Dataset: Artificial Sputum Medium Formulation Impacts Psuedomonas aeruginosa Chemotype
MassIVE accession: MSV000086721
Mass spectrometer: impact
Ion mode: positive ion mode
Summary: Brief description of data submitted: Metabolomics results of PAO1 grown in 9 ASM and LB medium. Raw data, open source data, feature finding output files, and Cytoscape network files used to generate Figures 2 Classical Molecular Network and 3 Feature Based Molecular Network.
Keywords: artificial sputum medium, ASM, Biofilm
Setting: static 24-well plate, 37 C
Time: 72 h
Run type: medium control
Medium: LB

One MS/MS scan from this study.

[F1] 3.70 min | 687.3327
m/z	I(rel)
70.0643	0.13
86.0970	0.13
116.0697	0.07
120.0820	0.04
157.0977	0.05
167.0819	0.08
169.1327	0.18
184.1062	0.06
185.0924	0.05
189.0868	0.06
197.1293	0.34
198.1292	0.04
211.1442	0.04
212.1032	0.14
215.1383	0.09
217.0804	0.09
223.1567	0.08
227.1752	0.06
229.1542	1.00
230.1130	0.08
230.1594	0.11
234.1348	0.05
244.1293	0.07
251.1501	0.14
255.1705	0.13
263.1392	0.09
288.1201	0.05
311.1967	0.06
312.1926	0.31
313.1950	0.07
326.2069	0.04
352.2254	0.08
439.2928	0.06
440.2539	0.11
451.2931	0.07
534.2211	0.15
Fragments with one fitting formula: 116.0697 C5H10NO2+, 70.0643 C4H8N+.
